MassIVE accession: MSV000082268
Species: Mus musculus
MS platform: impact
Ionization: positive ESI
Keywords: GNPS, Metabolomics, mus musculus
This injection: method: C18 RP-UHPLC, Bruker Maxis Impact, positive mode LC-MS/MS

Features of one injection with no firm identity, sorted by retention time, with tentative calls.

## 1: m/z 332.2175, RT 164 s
dominant, >40%: 72.082 / 86.097 [C5H12N+] / 110.071 [C5H8N3+] / 120.081 / 128.107 [C7H14NO+] / 132.101 [C6H14NO2+] / 136.075 / 156.076 [C6H10N3O2+] / 173.128 [C8H17N2O2+] / 187.144 [C9H19N2O2+] / 233.148
intermediate, 10-40%: 74.061 [C3H8NO+] / 127.087 [C6H11N2O+] / 215.139 [C10H19N2O3+]
Interpretation: Ion C15H30N3O5+, likely [M+H]+ of C15H29N3O5; structure open. Class: Polypeptides. Confidence 0.99.
Ranked candidates for C15H29N3O5 [M+H]+: Val-Thr-Ile, CCC(C)C(NC(=O)C(NC(=O)C(N)C(C)C)C(C)O)C(=O)O 0.09 | Val-Thr-Leu, CC(C)CC(NC(=O)C(NC(=O)C(N)C(C)C)C(C)O)C(=O)O 0.04 | none of these 0.87

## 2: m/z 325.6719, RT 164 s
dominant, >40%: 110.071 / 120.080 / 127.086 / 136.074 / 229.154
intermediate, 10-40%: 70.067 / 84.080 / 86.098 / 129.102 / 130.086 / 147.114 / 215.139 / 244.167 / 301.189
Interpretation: Small ions: 110.071 C5H8N3+, 84.080 C5H10N+. Commonly read as 110.071 (histidine immonium), 84.080 (lysine or pipecolate immonium), though other structures fit. No confident formula. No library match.

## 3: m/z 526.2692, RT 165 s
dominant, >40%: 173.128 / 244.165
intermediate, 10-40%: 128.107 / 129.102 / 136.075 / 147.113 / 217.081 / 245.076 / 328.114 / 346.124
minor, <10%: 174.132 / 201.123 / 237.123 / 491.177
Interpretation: Small ions: 173.128 C8H17N2O2+, 147.113 C6H15N2O2+, 128.107 C7H14NO+. No confident formula. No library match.

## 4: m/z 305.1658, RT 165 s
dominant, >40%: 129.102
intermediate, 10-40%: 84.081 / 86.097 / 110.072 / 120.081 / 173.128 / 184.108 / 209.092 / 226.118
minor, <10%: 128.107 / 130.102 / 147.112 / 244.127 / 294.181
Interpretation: Small ions: 173.128 C8H17N2O2+, 86.097 C5H12N+, 84.081 C5H10N+. Commonly read as 86.097 (leucine or isoleucine immonium), 84.081 (lysine or pipecolate immonium), though other structures fit. Formula candidates: C20H21N2O+, score 0.16. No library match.

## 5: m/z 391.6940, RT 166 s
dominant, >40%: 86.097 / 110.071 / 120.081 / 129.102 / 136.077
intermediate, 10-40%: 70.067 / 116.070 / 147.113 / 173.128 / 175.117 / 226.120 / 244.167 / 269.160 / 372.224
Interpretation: Small ions: 116.070 C5H10NO2+, 86.097 C5H12N+. Commonly read as 86.097 (leucine or isoleucine immonium), though other structures fit. No confident formula. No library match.

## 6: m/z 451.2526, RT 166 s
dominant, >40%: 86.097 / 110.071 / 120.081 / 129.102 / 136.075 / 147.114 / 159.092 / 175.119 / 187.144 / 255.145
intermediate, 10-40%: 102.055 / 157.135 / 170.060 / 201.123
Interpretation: Small ions: 159.092 C10H11N2+, 110.071 C5H8N3+, 102.055 C4H8NO2+, 86.097 C5H12N+. Commonly read as 159.092 (tryptophan immonium), 110.071 (histidine immonium), 86.097 (leucine or isoleucine immonium), though other structures fit. No confident formula. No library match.

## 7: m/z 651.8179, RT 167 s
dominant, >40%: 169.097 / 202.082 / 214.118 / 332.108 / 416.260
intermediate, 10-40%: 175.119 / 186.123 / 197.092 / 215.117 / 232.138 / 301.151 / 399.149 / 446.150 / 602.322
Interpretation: No confident formula. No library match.

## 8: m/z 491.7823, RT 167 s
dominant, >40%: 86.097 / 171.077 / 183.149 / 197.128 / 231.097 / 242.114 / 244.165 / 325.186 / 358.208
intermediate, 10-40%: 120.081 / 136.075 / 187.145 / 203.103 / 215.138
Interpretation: No confident formula. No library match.

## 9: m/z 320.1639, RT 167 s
dominant, >40%: 120.081
intermediate, 10-40%: 86.097 [C5H12N+] / 129.103 / 130.086 [C6H12NO2+] / 143.118 [C7H15N2O+] / 147.112 [C6H15N2O2+] / 166.086 [C9H12NO2+] / 177.101
minor, <10%: 84.082 / 103.055 [C8H7+] / 104.054 / 110.071 [C5H8N3+] / 121.082 / 132.102 [C6H14NO2+]
Interpretation: Ion C13H26N3O4S+, likely [M+H]+ of C13H25N3O4S; structure open. This scan alone may not settle the call. Confidence 0.90.

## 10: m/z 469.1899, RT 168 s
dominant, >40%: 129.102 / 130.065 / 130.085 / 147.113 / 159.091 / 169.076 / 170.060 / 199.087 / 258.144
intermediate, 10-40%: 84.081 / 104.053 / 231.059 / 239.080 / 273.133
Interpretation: Small ions: 159.091 C10H11N2+, 147.113 C6H15N2O2+, 130.065 C9H8N+, 84.081 C5H10N+. Commonly read as 159.091 (tryptophan immonium), 130.065 (indole methylene), 84.081 (lysine or pipecolate immonium), though other structures fit. Formula candidates: C24H29N4O4S+, score 0.45. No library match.

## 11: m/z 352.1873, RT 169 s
dominant, >40%: 120.081 / 136.076
intermediate, 10-40%: 86.098 / 110.071 [C5H8N3+] / 159.113 [C7H15N2O2+] / 166.087 [C9H12NO2+] / 233.164 [C14H21N2O+]
minor, <10%: 119.050 / 121.083 / 129.102 / 132.103 [C6H14NO2+] / 137.079 / 143.119 [C7H15N2O+] / 253.115
Interpretation: Tentatively Phe-Ser-Val, CC(C)C(NC(=O)C(CO)NC(=O)C(N)Cc1ccccc1)C(=O)O or a related isomer (C17H25N3O5, [M+H]+). Confidence 0.51.

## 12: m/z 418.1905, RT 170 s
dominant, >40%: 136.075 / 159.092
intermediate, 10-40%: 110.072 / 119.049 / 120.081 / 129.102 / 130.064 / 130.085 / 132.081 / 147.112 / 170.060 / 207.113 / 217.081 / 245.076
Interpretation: Small ions: 159.092 C10H11N2+, 147.112 C6H15N2O2+, 132.081 C9H10N+, 130.064 C9H8N+. Commonly read as 159.092 (tryptophan immonium), 130.064 (indole methylene), though other structures fit. No confident formula. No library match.

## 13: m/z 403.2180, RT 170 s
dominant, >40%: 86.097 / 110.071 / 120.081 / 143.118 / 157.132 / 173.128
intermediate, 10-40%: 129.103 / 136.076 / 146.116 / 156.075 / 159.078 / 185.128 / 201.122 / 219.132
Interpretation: Small ions: 110.071 C5H8N3+, 86.097 C5H12N+. Commonly read as 110.071 (histidine immonium), 86.097 (leucine or isoleucine immonium), though other structures fit. No confident formula. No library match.

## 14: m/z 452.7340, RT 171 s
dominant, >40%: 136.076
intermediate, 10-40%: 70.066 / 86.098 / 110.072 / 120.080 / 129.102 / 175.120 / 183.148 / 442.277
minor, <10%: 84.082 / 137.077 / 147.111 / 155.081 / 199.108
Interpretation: Small ions: 155.081 C7H11N2O2+. No confident formula. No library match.

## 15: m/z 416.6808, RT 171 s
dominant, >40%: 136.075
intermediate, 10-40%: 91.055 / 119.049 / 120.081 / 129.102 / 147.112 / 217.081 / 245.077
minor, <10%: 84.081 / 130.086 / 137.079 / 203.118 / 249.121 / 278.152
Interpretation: Small ions: 147.112 C6H15N2O2+, 130.086 C6H12NO2+, 91.055 C7H7+, 84.081 C5H10N+. No confident formula. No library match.

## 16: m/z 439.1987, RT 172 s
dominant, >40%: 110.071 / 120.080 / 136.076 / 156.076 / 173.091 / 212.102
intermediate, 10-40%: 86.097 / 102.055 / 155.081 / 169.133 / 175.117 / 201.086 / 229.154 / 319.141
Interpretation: Small ions: 173.091 C7H13N2O3+, 102.055 C4H8NO2+, 86.097 C5H12N+. Commonly read as 86.097 (leucine or isoleucine immonium), though other structures fit. No confident formula. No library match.

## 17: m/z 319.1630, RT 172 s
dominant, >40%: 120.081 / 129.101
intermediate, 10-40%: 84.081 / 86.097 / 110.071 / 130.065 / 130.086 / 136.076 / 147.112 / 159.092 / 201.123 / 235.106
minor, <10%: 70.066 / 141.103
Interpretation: Small ions: 141.103 C7H13N2O+, 130.065 C9H8N+, 110.071 C5H8N3+, 84.081 C5H10N+. Commonly read as 110.071 (histidine immonium), 84.081 (lysine or pipecolate immonium), though other structures fit. No confident formula. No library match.

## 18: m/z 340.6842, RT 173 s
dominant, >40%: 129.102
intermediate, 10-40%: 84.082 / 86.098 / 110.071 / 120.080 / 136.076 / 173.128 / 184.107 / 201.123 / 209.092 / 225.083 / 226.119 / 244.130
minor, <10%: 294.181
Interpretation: Small ions: 110.071 C5H8N3+. Commonly read as 110.071 (histidine immonium), though other structures fit. No confident formula. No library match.

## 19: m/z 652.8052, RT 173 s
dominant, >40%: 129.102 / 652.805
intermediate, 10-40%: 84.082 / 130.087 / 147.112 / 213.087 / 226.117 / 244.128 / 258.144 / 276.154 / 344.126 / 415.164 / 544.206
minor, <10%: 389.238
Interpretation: Small ions: 130.087 C6H12NO2+. No confident formula. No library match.

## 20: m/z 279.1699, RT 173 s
dominant, >40%: 86.097 [C5H12N+] / 120.080
intermediate, 10-40%: 110.071 / 166.087 [C9H12NO2+]
minor, <10%: 69.073 / 87.100 / 103.054 [C8H7+] / 129.102 / 130.088 / 132.081 [C9H10N+] / 143.119 / 158.091 / 175.120
Interpretation: Tentatively H-Leu-Phe-OH, CC(C)CC(N)C(=O)NC(Cc1ccccc1)C(=O)O or a related isomer (C15H22N2O3, [M+H]+). Class: Carboxylic acids and derivatives. Confidence 0.67.
Ranked candidates for C15H22N2O3 [M+H]+: H-Leu-Phe-OH, CC(C)CC(N)C(=O)NC(Cc1ccccc1)C(=O)O 0.30 | Phenylalanylisoleucine, CCC(C)C(NC(=O)C(N)Cc1ccccc1)C(=O)O 0.11 | H-Ile-Phe, CCC(C)C(N)C(=O)NC(Cc1ccccc1)C(=O)O 0.08 | H-Phe-Leu-OH, CC(C)CC(NC(=O)C(N)Cc1ccccc1)C(=O)O 0.03 | none of these 0.48

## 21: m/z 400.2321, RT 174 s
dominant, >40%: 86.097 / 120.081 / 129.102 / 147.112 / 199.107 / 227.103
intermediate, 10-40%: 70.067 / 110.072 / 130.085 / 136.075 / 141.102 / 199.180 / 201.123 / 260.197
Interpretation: Small ions: 147.112 C6H15N2O2+, 86.097 C5H12N+. Commonly read as 86.097 (leucine or isoleucine immonium), though other structures fit. No confident formula. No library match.

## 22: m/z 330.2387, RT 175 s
dominant, >40%: 72.082 / 86.096 [C5H12N+] / 171.149 [C9H19N2O+] / 173.128 [C8H17N2O2+]
intermediate, 10-40%: 110.072 [C5H8N3+] / 120.081 / 129.103 / 132.100 / 185.164 [C10H21N2O+] / 231.169 [C11H23N2O3+]
minor, <10%: 84.081 [C5H10N+] / 128.106 [C7H14NO+] / 136.075 / 199.144 [C10H19N2O2+]
Interpretation: Ion C16H32N3O4+, likely [M+H]+ of C16H31N3O4; structure open. Confidence 0.98.
Ranked candidates for C16H31N3O4 [M+H]+: Val-Val-Ile, CCC(C)C(NC(=O)C(NC(=O)C(N)C(C)C)C(C)C)C(=O)O 0.30 | Val-Val-Leu, CC(C)CC(NC(=O)C(NC(=O)C(N)C(C)C)C(C)C)C(=O)O 0.09 | none of these 0.61

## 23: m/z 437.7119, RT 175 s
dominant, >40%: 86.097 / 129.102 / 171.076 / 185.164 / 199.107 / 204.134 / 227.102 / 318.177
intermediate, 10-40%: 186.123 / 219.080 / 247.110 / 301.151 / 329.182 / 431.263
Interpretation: Small ions: 171.076 C7H11N2O3+. No confident formula. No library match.

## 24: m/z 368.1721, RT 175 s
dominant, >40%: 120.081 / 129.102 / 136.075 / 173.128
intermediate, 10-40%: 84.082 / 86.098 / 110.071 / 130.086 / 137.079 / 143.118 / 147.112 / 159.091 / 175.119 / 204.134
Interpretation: Small ions: 173.128 C8H17N2O2+, 159.091 C10H11N2+, 147.112 C6H15N2O2+, 143.118 C7H15N2O+, 110.071 C5H8N3+. Commonly read as 159.091 (tryptophan immonium), though other structures fit. Formula candidates: C19H22N5O3+, score 0.28. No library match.

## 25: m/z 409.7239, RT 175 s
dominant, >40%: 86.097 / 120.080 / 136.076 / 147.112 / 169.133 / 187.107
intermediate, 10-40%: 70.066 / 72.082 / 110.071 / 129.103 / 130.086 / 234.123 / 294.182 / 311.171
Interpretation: Small ions: 130.086 C6H12NO2+, 110.071 C5H8N3+, 86.097 C5H12N+. Commonly read as 110.071 (histidine immonium), 86.097 (leucine or isoleucine immonium), though other structures fit. No confident formula. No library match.

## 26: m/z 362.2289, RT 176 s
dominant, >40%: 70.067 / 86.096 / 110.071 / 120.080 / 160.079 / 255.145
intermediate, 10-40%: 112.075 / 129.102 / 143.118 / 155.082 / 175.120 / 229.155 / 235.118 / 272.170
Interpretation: Small ions: 155.082 C7H11N2O2+, 143.118 C7H15N2O+, 110.071 C5H8N3+, 86.096 C5H12N+. Commonly read as 110.071 (histidine immonium), 86.096 (leucine or isoleucine immonium), though other structures fit. No confident formula. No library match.

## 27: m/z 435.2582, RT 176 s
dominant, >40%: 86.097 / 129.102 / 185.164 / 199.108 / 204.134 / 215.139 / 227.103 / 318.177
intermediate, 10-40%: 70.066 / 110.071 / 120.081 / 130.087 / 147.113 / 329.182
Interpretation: Small ions: 147.113 C6H15N2O2+. No confident formula. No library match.

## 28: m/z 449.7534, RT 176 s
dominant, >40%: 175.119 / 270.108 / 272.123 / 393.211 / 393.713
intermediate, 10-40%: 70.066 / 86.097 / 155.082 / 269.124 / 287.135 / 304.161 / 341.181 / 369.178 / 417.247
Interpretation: Small ions: 155.082 C7H11N2O2+. No confident formula. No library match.

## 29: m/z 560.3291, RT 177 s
dominant, >40%: 185.165 [C10H21N2O+] / 213.159 [C11H21N2O2+] / 215.139 [C10H19N2O3+] / 342.202 [C16H28N3O5+]
intermediate, 10-40%: 86.097 [C5H12N+] / 186.167 / 197.128 [C10H17N2O2+] / 214.163 / 229.118 [C10H17N2O4+] / 243.133 [C11H19N2O4+] / 279.134 [C14H19N2O4+] / 343.205
minor, <10%: 216.141 / 219.133 [C9H19N2O4+]
Interpretation: Tentatively CCC(C)C(NC(=O)C(NC(=O)C(CC(C)C)NC(=O)C(N)CCC(=O)O)C(C)C)C(=O)NC(CO)C(=O)O or a related isomer (C25H45N5O9, [M+H]+). Confidence 0.52.
